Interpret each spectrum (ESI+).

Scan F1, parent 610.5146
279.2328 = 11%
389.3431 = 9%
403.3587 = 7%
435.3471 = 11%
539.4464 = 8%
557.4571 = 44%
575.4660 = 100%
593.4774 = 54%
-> Candidate ion formulas, none certain: C40H68NO3+ (score 0.09, explains 85%). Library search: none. Observed at 116 s.

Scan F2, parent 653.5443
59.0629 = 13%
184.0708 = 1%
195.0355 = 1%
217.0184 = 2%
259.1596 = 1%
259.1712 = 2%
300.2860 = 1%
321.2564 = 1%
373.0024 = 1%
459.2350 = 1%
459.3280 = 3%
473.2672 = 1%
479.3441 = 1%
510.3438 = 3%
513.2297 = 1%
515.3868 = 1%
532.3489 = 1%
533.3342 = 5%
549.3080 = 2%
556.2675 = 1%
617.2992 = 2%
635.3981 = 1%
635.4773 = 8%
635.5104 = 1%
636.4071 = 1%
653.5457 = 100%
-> Ion formula probably C36H74N2NaO6+. Another ion of the same compound would help confirm this. Observed at 122 s.

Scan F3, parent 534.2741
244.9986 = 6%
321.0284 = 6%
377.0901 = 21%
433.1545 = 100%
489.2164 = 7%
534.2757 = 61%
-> Candidate ion formulas, none certain: C29H41KN3O4+ (score 0.53, explains 100%). Top candidate: [M+K]+ of C29H41N3O4. Under C29H41KN3O4+: fragments: 489.2164 C27H34KN2O4+, 433.1545 C23H26KN2O4+, 377.0901 C19H18KN2O4+, 321.0284 C15H10KN2O4+. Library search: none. Observed at 136 s.

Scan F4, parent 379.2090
55.0566 = 7%
71.0872 = 7%
113.1314 = 34% (C8H17+)
121.0257 = 10%
149.0226 = 100% (C8H5O3+)
217.0182 = 10%
249.0503 = 41%
249.0667 = 25%
249.0855 = 7%
319.1925 = 54% (C19H27O4+ (loss of C2H4O2))
379.2110 = 34% (C21H31O6+ precursor)
-> Likely formula C21H30O6 ([M+H]+, ion C21H31O6+). Class: Benzene and substituted derivatives. This scan alone may not settle the call. Observed at 141 s.

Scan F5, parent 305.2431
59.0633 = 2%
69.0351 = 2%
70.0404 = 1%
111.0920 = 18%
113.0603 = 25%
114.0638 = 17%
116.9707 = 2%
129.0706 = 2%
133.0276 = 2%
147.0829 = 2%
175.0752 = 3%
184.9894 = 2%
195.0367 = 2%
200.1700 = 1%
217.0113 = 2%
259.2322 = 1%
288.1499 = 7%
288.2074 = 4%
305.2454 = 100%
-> Ion formula probably C18H34NaO2+. Another ion of the same compound would help confirm this. Observed at 156 s.

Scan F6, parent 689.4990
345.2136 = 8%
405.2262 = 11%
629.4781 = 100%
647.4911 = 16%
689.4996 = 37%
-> Precursor loses C2H2O to 647.4911, C2H4O2 to 629.4781. No confident formula. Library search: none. Observed at 200 s.

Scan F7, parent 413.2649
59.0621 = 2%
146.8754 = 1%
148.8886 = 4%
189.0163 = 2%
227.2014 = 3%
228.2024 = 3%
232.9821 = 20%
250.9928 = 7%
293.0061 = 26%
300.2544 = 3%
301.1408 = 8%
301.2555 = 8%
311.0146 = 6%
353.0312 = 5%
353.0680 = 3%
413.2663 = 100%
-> Ion formula probably C24H38NaO4+. Observed at 216 s.

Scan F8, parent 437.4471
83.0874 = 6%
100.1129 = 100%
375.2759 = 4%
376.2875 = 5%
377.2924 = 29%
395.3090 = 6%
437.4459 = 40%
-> Fragments with one fitting formula: 100.1129 C6H14N+. Candidate ion formulas, none certain: C28H57N2O+ (score 0.09, explains 23%). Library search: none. Observed at 277 s.

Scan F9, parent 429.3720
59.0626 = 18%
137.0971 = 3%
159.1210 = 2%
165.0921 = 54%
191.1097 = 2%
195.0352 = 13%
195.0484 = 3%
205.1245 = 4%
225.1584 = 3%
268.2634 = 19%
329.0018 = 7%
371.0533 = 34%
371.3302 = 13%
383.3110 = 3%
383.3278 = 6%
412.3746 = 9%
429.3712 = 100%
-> The ion is C29H49O2+. This scan alone may not settle the call. Observed at 313 s.

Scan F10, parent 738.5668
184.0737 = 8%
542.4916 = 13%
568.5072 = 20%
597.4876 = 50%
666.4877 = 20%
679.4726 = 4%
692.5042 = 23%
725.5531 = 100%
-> Candidate ion formulas, none certain: C39H81NO9P+ (score 0.16, explains 85%). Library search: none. Observed at 370 s.

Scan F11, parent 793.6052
146.9802 = 7%
184.0726 = 100% (C5H15NO4P+)
185.0764 = 11%
610.4716 = 9%
610.4980 = 7%
621.4730 = 10%
621.5101 = 8%
624.5147 = 14%
721.4559 = 4%
732.5562 = 7% (C40H79NO8P+ (loss of C2H7NO))
734.4720 = 7%
734.5022 = 5%
734.5567 = 22%
735.5590 = 96% (C40H80O9P+ (loss of C2H6N2))
735.6095 = 4%
745.4651 = 16%
758.5587 = 20%
758.5844 = 5%
769.4730 = 12%
780.5432 = 16%
782.5295 = 5%
782.5667 = 54%
782.6014 = 21%
783.5739 = 8%
785.5983 = 9%
786.6014 = 4%
787.5913 = 4%
-> A weak lead: PC 34:1;O, C42H82NO9P, [M+NH4]+. Observed at 377 s.

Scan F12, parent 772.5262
125.0016 = 4%
184.0732 = 100% (C5H15NO4P+)
185.0762 = 21%
186.0767 = 9%
198.0874 = 13%
385.2735 = 61%
388.2599 = 33% (C20H39NO4P+)
508.2751 = 6%
579.5324 = 66% (C37H71O4+)
580.5397 = 13%
581.5270 = 19% (C40H69O2+)
581.5562 = 18%
582.5440 = 30%
583.5424 = 70%
583.5818 = 6%
631.5084 = 16%
631.5349 = 7%
758.5572 = 12%
758.5833 = 9%
759.5494 = 5%
759.5751 = 18%
759.5950 = 8%
760.5742 = 10%
767.5687 = 14%
770.1113 = 5%
770.5814 = 9%
772.5198 = 73% (C45H75NO7P+ precursor)
-> Ion formula probably C45H75NO7P+. Class: Glycerophospholipids. Observed at 381 s.

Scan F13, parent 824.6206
184.0734 = 16% (C5H15NO4P+)
766.5740 = 100% (C44H81NO7P+ (loss of C3H6O))
824.6127 = 46% (C47H87NO8P+ precursor)
-> Likely formula C47H86NO8P ([M+H]+, ion C47H87NO8P+). This scan alone may not settle the call. Observed at 406 s.

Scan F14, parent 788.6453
125.0001 = 5% (C2H6O4P+)
184.0736 = 100% (C5H15NO4P+)
185.0767 = 49%
186.0783 = 22%
786.0741 = 11%
-> Likely formula C45H90NO7P ([M+H]+, ion C45H91NO7P+). This scan alone may not settle the call. Observed at 419 s.

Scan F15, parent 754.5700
307.2999 = 2% (C21H39O+)
363.2890 = 35% (C23H39O3+)
391.3241 = 2%
392.2943 = 16%
486.2944 = 3%
613.5541 = 14% (C41H73O3+)
754.5737 = 100% (C43H81NO7P+ precursor)
-> A weak lead: PE O-38:4, C43H80NO7P, [M+H]+. Observed at 457 s.

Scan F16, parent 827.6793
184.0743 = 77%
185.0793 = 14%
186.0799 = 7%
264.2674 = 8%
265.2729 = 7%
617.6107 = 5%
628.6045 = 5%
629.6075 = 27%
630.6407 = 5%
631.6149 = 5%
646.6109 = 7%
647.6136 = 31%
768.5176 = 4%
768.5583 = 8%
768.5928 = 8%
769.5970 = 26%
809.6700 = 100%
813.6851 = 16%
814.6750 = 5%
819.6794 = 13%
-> Precursor loses H2O to 809.6700, C6H12O6 to 647.6136. No confident formula. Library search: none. Observed at 471 s.

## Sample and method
Organism or sample type: Homo sapiens
Sample: clinical group: healthy control; material: fasted plasma; method: positive mode QTOF
Dataset: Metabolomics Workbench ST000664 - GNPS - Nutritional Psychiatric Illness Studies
